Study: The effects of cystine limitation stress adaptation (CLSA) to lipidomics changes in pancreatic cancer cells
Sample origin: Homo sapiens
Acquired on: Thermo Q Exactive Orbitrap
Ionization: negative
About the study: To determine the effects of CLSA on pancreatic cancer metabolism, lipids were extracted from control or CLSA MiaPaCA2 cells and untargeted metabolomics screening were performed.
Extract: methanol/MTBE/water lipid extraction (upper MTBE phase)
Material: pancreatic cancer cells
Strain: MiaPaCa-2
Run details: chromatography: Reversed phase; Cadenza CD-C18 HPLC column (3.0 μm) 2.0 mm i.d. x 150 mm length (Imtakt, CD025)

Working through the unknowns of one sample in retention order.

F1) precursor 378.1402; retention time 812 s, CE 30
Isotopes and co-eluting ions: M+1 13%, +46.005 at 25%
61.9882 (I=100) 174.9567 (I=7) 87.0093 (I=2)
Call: Formula candidates: C15H24NO10- 0.87. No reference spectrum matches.

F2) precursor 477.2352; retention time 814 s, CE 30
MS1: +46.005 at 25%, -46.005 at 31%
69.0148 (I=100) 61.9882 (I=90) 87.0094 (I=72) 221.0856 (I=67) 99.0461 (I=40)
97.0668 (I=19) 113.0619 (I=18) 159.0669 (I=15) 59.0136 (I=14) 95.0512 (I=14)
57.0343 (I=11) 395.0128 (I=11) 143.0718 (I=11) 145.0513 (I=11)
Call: Fragments with one fitting formula: 143.0718 C7H11O3-, 87.0094 C3H3O3-, 59.0136 C2H3O2-, 57.0343 C3H5O-. No confident formula. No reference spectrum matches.

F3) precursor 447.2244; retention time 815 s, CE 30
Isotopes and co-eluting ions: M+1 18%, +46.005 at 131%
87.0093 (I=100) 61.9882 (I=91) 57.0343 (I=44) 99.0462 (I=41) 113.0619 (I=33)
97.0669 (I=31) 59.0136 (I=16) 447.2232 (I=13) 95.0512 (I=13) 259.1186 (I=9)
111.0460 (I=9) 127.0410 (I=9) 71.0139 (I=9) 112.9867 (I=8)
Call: Fragments with one fitting formula: 111.0460 C6H7O2-, 87.0093 C3H3O3-, 71.0139 C3H3O2-, 59.0136 C2H3O2-, 57.0343 C3H5O-. No confident formula. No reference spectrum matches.

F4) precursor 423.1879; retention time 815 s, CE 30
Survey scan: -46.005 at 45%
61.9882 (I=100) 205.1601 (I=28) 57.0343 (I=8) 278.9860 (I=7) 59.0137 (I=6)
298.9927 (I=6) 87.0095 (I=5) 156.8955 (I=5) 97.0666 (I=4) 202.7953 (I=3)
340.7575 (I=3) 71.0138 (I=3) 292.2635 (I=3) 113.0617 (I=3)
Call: Fragments with one fitting formula: 87.0095 C3H3O3-, 59.0137 C2H3O2-, 57.0343 C3H5O-. Formula candidates: C19H27N4O7- 0.22. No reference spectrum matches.

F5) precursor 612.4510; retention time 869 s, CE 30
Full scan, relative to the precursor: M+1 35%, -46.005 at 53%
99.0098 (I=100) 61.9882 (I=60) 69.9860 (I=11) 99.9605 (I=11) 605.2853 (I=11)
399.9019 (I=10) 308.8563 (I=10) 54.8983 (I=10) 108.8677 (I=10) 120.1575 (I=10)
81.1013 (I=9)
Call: Formula candidates: C31H68NO6P2- 0.12. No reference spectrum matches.

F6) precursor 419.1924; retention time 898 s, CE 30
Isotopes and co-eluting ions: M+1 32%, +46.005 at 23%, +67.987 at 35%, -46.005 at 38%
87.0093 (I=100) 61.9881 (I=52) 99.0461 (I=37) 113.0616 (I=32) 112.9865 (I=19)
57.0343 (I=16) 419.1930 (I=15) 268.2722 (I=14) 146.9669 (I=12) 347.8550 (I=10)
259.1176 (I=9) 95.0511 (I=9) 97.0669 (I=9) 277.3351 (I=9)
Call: Reads as magnesium adduct ion (MgC18H34NO6Cl-). Confidence 0.55.

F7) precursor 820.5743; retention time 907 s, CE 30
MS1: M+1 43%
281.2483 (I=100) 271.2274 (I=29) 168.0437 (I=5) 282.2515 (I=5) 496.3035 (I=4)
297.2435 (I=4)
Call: No confident formula. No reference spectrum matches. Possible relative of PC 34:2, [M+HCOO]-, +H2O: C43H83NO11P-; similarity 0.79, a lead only.

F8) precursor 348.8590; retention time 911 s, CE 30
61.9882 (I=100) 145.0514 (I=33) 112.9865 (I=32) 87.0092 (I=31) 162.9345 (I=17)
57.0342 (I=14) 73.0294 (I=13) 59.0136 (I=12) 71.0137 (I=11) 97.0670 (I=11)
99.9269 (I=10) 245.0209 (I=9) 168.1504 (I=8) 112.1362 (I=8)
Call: Fragments with one fitting formula: 87.0092 C3H3O3-, 73.0294 C3H5O2-, 71.0137 C3H3O2-, 59.0136 C2H3O2-, 57.0342 C3H5O-. No confident formula. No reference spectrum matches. The spectrum may be mixed.
